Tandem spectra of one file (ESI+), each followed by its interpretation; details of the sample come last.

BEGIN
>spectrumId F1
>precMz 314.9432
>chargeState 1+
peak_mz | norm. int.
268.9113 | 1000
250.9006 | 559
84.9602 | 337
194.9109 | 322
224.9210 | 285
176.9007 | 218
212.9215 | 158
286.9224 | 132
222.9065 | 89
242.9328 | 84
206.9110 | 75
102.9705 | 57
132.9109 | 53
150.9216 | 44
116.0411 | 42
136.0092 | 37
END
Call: Likely inorganic or metal-containing ion. tR 881 s.

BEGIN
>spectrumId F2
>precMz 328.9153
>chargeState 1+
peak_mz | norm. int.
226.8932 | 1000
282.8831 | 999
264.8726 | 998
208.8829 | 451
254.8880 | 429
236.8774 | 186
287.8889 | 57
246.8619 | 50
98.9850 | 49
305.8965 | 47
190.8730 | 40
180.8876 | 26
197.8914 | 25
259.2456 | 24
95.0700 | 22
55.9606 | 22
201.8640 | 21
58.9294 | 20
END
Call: Likely inorganic or metal-containing ion. tR 890 s.

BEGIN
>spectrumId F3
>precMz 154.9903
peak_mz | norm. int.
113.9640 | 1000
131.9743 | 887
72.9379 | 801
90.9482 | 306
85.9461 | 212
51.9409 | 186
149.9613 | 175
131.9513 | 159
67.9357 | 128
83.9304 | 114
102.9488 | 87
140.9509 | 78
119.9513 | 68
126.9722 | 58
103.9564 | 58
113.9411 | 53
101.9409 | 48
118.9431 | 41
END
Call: Likely inorganic or metal-containing ion. tR 892 s.

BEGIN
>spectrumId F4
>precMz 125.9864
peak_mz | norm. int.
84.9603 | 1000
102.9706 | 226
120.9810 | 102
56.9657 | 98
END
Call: Probably not a sample metabolite as such: calcium adduct ion, CaC3H4NO2+. tR 904 s.

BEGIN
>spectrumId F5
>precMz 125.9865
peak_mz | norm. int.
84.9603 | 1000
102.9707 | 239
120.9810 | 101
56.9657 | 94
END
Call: Probably not a sample metabolite as such: calcium adduct ion, CaC3H4NO2+. tR 948 s.

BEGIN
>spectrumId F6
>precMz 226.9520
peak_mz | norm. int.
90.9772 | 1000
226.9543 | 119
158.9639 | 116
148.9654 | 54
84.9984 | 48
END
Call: Likely inorganic or metal-containing ion. tR 950 s.

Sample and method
Organism: Pueraria montana var. lobata
Mass spectrometer: orbitrap Q-Exactive focus
Preparation in this study: Freeze-dried aqueous decoction of roots dissolved in KBR buffer (200 µg/mL), exposed to jejunum in Ussing chambers for 100 min; UHPLC BEH C18, water/acetonitrile with formic acid, Q-Exactive Focus, positive MS/MS.
Material: root aqueous extract
Study: 2107 absorption Pueraria montana lobata
